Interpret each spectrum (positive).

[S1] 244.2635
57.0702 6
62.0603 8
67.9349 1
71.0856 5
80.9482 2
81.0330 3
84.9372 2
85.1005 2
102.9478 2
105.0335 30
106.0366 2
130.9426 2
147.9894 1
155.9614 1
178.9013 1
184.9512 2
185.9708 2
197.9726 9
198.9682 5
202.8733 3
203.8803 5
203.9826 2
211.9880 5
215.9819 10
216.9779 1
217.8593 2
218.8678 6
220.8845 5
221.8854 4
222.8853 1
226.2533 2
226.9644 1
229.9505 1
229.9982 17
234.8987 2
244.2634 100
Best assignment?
Likely formula C15H33NO ([M+H]+, ion C15H34NO+). The spectrum may be mixed. tR 18.0 min. CE 32.

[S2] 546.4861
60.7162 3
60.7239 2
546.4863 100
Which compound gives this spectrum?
The ion is C33H65NNaO3+. Another ion of the same compound would help confirm this. tR 17.9 min. CE 32.

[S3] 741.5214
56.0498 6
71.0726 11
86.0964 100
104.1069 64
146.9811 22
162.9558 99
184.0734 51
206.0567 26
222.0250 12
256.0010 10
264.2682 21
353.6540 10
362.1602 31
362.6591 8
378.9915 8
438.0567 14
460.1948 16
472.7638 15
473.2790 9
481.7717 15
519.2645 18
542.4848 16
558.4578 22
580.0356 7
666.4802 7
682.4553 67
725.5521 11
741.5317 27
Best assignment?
Low-mass fragments fit 104.1069 C5H14NO+, 86.0964 C5H12N+, 56.0498 C3H6N+. tR 17.9 min. CE 32.

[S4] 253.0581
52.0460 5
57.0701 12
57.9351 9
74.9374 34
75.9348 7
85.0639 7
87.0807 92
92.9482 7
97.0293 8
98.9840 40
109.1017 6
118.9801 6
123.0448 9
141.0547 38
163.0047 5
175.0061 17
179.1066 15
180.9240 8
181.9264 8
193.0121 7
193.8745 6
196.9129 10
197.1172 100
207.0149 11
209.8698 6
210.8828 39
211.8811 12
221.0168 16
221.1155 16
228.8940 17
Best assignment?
Low-mass fragments fit 141.0547 C7H9O3+, 87.0807 C5H11O+, 57.0701 C4H9+. The spectrum may be mixed. tR 17.9 min. CE 32.

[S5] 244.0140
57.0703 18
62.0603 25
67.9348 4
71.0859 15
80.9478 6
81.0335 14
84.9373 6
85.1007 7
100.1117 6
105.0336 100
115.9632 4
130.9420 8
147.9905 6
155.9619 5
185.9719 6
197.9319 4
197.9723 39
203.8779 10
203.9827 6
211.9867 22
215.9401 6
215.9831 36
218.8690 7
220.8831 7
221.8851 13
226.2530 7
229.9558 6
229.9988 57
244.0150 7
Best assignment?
Losses from the precursor: C2H4 to 215.9831, C2H6O to 197.9723. Low-mass fragments fit 62.0603 C2H8NO+. The spectrum may be mixed. tR 17.9 min. CE 32.

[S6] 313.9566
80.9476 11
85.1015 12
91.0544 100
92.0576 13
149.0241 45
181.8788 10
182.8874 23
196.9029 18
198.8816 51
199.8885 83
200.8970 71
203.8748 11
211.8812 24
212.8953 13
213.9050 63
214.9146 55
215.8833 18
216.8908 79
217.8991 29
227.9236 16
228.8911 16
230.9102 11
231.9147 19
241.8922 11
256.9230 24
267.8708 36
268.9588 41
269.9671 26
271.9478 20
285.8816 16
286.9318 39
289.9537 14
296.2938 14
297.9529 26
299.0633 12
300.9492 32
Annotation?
Reads as inorganic or metal-containing ion. Estimated probability 0.80. tR 18.0 min. CE 32.

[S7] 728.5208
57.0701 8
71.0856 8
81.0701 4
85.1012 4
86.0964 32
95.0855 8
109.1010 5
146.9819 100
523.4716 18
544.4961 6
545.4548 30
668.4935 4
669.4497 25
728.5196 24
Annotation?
Likely formula C38H76NO8P ([M+Na]+, ion C38H76NNaO8P+). Class: Glycerophospholipids. Estimated probability 0.92. tR 17.9 min. CE 32.
Assigned peaks: 728.5196 = precursor; 146.9819 = C2H5NaO4P+; 109.1010 = C8H13+; 95.0855 = C7H11+; 86.0964 = C5H12N+; 85.1012 = C6H13+; 81.0701 = C6H9+; 71.0856 = C5H11+; 57.0701 = C4H9+

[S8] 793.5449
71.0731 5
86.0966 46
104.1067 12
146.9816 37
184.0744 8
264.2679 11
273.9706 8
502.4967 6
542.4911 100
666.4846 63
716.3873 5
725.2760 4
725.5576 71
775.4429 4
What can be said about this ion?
Low-mass fragments fit 104.1067 C5H14NO+, 86.0966 C5H12N+. tR 17.9 min. CE 32.

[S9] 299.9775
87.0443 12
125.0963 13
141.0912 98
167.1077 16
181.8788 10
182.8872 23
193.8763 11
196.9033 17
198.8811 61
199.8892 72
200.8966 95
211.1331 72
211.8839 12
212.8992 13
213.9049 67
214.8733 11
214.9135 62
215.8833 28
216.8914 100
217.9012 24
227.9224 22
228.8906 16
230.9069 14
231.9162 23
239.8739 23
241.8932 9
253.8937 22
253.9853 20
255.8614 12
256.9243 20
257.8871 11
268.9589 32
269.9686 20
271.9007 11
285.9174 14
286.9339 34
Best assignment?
Reads as inorganic or metal-containing ion. Estimated probability 0.80. The spectrum may be mixed. tR 18.0 min. CE 32.

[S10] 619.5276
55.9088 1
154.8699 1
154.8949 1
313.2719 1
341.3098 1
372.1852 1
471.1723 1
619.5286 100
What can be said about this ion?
The ion is C37H72NaO5+. This scan alone may not settle the call. tR 17.9 min. CE 32.

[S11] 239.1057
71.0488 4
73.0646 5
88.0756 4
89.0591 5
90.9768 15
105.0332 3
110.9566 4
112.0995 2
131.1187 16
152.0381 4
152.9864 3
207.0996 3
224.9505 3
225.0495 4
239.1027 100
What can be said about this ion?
Low-mass fragments fit 88.0756 C4H10NO+, 73.0646 C4H9O+, 71.0488 C4H7O+. The spectrum may be mixed. tR 18.0 min. CE 32.

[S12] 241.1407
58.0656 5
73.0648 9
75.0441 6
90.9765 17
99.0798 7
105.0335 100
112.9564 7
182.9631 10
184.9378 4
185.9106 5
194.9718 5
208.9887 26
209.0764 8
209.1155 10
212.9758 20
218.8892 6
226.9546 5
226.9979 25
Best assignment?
Low-mass fragments fit 75.0441 C3H7O2+, 73.0648 C4H9O+. The spectrum may be mixed. tR 18.0 min. CE 32.

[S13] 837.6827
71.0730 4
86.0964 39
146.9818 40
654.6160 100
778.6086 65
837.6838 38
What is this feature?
Probably SM 42:1;O2, C47H95N2O6P, as [M+Na]+. Estimated probability 0.84. tR 18.0 min. CE 32.
Assigned peaks: 837.6838 = precursor; 778.6086 = C44H86NNaO6P+; 654.6160 = C42H81NNaO2+; 146.9818 = C2H5NaO4P+; 86.0964 = C5H12N+

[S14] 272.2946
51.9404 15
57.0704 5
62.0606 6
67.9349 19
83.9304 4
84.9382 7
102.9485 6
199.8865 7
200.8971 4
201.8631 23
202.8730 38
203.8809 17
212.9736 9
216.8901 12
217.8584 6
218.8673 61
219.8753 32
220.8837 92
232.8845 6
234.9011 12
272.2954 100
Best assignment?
Reads as inorganic or metal-containing ion. Estimated probability 0.80. The spectrum may be mixed. tR 18.0 min. CE 32.

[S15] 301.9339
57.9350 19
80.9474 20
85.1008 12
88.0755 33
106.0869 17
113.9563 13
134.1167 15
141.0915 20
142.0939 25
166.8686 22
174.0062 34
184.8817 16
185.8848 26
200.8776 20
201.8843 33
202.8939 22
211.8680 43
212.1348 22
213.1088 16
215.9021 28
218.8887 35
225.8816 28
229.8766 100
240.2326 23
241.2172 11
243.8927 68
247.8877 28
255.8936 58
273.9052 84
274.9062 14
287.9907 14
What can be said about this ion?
Reads as inorganic or metal-containing ion. Estimated probability 0.80. The spectrum may be mixed. tR 18.0 min. CE 32.

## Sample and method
Species: Homo sapiens
Instrument: Thermo Q Exactive HF-X Orbitrap
Birth outcome: Not-live birth
Clinical group: normal semen quality
Material: seminal plasma
This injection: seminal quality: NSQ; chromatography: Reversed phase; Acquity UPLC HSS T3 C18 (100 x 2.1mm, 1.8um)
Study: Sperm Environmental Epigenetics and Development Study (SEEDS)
